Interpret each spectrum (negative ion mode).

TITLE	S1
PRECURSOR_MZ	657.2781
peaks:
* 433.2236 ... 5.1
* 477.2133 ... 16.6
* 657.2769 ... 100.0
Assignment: Best ion formula, uncertain: C31H45O15-. Confidence 0.53. Energy setting: 15.
Assigned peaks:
657.2769 C31H45O15- precursor
477.2133 C25H33O9- loss of C6H12O6
433.2236 C24H33O7-

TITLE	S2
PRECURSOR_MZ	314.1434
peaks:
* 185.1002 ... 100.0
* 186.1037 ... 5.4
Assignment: C15H24NO4S-; most likely C15H25NO4S as [M-H]-. No structure assigned. Confidence 0.83. Energy setting: 25.
Assigned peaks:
185.1002 C10H17OS- loss of C5H7NO3

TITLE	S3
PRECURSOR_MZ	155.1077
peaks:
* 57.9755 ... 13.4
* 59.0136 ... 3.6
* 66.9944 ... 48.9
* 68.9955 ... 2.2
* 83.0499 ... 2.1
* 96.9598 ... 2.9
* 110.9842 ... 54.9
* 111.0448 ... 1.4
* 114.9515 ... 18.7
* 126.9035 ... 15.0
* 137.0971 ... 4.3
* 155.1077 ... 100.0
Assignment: Best ion formula, uncertain: C9H15O2-. Some main peaks are unassigned, so the spectrum may be mixed. Energy setting: 30.

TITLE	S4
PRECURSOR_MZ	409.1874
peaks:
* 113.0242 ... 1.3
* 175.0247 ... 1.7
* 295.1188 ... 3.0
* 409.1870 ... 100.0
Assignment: Best ion formula, uncertain: C21H29O8-. Confidence 0.67. Energy setting: 10.
Assigned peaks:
409.1870 C21H29O8- precursor
295.1188 C15H19O6- loss of C6H10O2
175.0247 C6H7O6-
113.0242 C5H5O3-
Possible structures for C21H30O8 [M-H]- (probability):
AR-1C4972, CC1CCC2C(C(=O)OC3OC(C(=O)O)C(O)C(O)C3O)=CC3CC(C)(C)CC132, p=0.16
other, p=0.84

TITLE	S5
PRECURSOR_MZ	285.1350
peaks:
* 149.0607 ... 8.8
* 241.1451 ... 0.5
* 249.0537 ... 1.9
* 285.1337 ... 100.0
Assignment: Best ion formula, uncertain: C14H21O6-. Confidence 0.78. Energy setting: 10.
Assigned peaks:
285.1337 C14H21O6- precursor
241.1451 C13H21O4- loss of CO2
149.0607 C9H9O2- loss of C5H12O4
Possible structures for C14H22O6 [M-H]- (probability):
1,4-diethoxybicyclo[2.2.2]octane-2,3-dicarboxylic acid, CCOC12CCC(OCC)(CC1)C(C(=O)O)C2C(=O)O, p=0.10
other, p=0.90

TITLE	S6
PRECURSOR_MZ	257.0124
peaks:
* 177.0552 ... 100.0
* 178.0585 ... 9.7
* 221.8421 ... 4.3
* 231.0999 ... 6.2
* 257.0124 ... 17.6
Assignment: C10H9O6S-; most likely C10H10O6S as [M-H]-. No structure assigned. Confidence 0.80. Energy setting: 25.
Assigned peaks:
257.0124 C10H9O6S- precursor
177.0552 C10H9O3- loss of SO3

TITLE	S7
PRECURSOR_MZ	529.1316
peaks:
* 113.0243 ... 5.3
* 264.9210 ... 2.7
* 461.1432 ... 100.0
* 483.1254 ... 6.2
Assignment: Low-mass fragments fit 113.0243 C5H5O3-. Ranked ion formulas (unconfirmed): C22H29N2O9S2- (94% of fragment height). Energy setting: 25.

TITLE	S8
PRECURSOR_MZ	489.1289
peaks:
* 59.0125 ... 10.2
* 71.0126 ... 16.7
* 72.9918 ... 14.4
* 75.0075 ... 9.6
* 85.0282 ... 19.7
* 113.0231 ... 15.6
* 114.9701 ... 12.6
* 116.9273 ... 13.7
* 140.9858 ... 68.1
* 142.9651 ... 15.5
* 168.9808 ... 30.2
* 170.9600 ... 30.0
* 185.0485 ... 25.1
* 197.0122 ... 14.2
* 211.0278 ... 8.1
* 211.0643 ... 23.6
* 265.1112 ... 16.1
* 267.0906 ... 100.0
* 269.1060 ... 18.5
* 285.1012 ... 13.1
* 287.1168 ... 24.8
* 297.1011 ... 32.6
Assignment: Best ion formula, uncertain: C20H26ClN2O10-. Confidence 0.56. Energy setting: 50.
Assigned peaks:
297.1011 C14H18ClN2O3- loss of C6H8O7
285.1012 C13H18ClN2O3-
269.1060 C13H18ClN2O2-
265.1112 C14H18ClN2O-
211.0643 C10H12ClN2O-
211.0278 C9H8ClN2O2-
197.0122 C8H6ClN2O2-
185.0485 C8H10ClN2O-
142.9651 C4ClN2O2-
140.9858 C5H2ClN2O-
114.9701 C3ClN2O-
75.0075 C2H3O3-
71.0126 C3H3O2-

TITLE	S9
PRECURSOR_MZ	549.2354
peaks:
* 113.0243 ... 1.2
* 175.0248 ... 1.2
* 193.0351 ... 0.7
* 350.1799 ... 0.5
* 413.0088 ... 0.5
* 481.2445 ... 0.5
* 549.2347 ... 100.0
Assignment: Best ion formula, uncertain: C28H37O11-. Confidence 0.59. Energy setting: 15.
Assigned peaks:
549.2347 C28H37O11- precursor
193.0351 C6H9O7-
175.0248 C6H7O6-
113.0243 C5H5O3-

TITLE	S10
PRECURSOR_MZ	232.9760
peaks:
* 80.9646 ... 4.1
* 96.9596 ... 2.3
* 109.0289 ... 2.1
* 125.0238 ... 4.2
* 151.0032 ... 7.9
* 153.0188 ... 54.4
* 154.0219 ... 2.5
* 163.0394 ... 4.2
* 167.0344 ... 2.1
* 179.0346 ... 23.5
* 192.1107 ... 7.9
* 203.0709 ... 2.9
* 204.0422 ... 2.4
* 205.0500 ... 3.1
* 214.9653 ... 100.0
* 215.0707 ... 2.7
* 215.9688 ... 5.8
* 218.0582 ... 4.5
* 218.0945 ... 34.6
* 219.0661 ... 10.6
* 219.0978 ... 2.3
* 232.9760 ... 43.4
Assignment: Mass differences fit H2O to 214.9653, SO3 to 153.0188. Energy setting: 20.

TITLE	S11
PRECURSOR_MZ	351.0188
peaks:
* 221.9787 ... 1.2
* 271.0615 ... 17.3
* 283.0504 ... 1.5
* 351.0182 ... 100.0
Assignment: Best ion formula, uncertain: C15H11O8S-. Confidence 0.66. Energy setting: 10.
Assigned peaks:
351.0182 C15H11O8S- precursor
271.0615 C15H11O5- loss of SO3
Possible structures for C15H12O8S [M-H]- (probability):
Alternariol 5-O-methyl ether-4'-O-sulfate, COc1cc(O)c2c(=O)oc3cc(OS(=O)(=O)O)cc(C)c3c2c1, p=0.10
other, p=0.90

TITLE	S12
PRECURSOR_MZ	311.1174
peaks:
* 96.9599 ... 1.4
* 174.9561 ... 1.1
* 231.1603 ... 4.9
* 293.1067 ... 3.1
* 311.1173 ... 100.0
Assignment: Best ion formula, uncertain: C12H23O7S-. Confidence 0.65. Energy setting: 15.
Assigned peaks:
311.1173 C12H23O7S- precursor
293.1067 C12H21O6S- loss of H2O
231.1603 C12H23O4- loss of SO3
96.9599 HO4S-

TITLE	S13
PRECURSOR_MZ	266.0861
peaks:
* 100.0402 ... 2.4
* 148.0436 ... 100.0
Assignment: Tentatively N-phenylacetyl-methionine, CSCCC(NC(=O)Cc1ccccc1)C(=O)O or a related isomer (C13H17NO3S, [M-H]-). Confidence 0.62. Energy setting: 25.
Assigned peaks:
148.0436 C5H10NO2S- loss of C8H6O
Possible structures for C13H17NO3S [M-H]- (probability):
N-phenylacetyl-methionine, CSCCC(NC(=O)Cc1ccccc1)C(=O)O, p=0.36
other, p=0.64

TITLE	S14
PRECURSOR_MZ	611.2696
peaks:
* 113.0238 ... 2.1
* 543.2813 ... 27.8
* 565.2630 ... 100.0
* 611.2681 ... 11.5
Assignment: Best ion formula, uncertain: C30H43O13-. Confidence 0.68. Energy setting: 20.
Assigned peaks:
611.2681 C30H43O13- precursor
565.2630 C29H41O11- loss of CH2O2

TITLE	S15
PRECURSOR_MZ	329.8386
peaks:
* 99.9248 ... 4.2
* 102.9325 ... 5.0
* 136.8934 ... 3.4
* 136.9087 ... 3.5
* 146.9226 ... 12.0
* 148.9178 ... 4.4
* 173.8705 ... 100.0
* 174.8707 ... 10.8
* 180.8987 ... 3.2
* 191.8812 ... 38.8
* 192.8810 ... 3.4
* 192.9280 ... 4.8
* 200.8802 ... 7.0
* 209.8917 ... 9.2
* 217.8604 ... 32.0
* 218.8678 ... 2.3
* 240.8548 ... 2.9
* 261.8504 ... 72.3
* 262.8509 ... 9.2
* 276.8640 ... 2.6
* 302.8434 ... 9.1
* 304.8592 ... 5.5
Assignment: Likely inorganic or metal-containing ion. Confidence 0.80. Energy setting: 20.

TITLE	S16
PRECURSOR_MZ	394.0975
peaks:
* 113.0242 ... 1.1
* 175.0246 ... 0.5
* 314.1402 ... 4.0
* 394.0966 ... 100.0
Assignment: C18H20NO7S-; most likely C18H21NO7S as [M-H]-. No structure assigned. Confidence 0.72. Energy setting: 15.
Assigned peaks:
394.0966 C18H20NO7S- precursor
314.1402 C18H20NO4- loss of SO3
175.0246 C6H7O6-
113.0242 C5H5O3-
Possible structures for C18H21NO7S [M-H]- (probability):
COc1ccc2c(c1OS(=O)(=O)O)C13CCN(C)C(C2)C1C=C(O)C(=O)C3, p=0.09
COC1=CC2C3Cc4ccc(OC)c(OS(=O)(=O)O)c4C2(CCN3)CC1=O, p=0.04
other, p=0.87

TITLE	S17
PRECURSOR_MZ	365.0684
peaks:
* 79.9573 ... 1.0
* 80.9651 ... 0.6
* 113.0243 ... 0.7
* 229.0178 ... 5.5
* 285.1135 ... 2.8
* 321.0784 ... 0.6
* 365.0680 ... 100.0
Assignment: Mass differences fit CO2 to 321.0784. Low-mass fragments fit 113.0243 C5H5O3-. Ranked ion formulas (unconfirmed): C17H17O7S- (100% of fragment height). Energy setting: 25.

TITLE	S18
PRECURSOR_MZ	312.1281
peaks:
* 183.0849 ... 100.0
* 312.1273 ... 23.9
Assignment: C15H22NO4S-; most likely C15H23NO4S as [M-H]-. No structure assigned. Likely class: Carboxylic acids and derivatives. A better scan would help confirm this. Confidence 0.88. Energy setting: 15.
Assigned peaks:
312.1273 C15H22NO4S- precursor
183.0849 C10H15OS- loss of C5H7NO3

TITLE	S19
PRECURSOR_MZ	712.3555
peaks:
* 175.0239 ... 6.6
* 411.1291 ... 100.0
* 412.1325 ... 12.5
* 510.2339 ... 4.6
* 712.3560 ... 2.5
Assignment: Ranked ion formulas (unconfirmed): C28H59NO17P- (100% of fragment height). Energy setting: 10.

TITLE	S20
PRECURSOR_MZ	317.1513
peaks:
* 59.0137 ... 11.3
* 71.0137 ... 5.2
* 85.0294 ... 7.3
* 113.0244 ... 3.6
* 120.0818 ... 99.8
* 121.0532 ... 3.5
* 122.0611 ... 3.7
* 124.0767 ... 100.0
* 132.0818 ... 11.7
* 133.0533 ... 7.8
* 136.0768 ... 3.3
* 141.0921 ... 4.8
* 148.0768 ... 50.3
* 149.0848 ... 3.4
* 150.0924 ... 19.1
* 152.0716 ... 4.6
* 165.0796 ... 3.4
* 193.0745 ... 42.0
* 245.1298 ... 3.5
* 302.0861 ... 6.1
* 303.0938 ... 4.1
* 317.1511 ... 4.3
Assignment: C17H21N2O4-; most likely C17H22N2O4 as [M-H]-. No structure assigned. Confidence 0.70. Energy setting: 40.
Assigned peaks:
317.1511 C17H21N2O4- precursor
193.0745 C10H11NO3-•
152.0716 C8H10NO2- loss of C9H11NO2
150.0924 C9H12NO- loss of C8H9NO3
148.0768 C9H10NO- loss of C8H11NO3
141.0921 C8H13O2- loss of C9H8N2O2
132.0818 C9H10N- loss of C8H11NO4
124.0767 C7H10NO- loss of C10H11NO3
120.0818 C8H10N- loss of C9H11NO4
85.0294 C4H5O2-
71.0137 C3H3O2-
59.0137 C2H3O2-

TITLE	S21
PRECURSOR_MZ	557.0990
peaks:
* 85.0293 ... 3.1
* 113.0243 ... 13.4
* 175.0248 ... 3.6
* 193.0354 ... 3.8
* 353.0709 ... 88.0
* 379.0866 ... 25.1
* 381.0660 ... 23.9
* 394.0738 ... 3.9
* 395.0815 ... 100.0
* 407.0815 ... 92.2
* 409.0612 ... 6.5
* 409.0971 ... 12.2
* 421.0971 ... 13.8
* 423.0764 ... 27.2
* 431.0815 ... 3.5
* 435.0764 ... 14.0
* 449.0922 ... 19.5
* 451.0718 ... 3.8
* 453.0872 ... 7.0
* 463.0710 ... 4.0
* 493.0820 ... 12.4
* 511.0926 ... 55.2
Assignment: Mass differences fit CH2O2 to 511.0926, CH2O2 + H2O to 493.0820, C6H8O6 to 381.0660. Low-mass fragments fit 113.0243 C5H5O3-. Ranked ion formulas (unconfirmed): C19H25O19- (100% of fragment height); C23H25O14S- (100% of fragment height). Energy setting: 30.

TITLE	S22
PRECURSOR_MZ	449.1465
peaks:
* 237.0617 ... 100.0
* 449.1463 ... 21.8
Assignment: Best ion formula, uncertain: C22H25O10-. Confidence 0.53. Energy setting: 15.
Assigned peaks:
449.1463 C22H25O10- precursor
237.0617 C8H13O8-

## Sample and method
Organism listed for the study: Homo sapiens
Title: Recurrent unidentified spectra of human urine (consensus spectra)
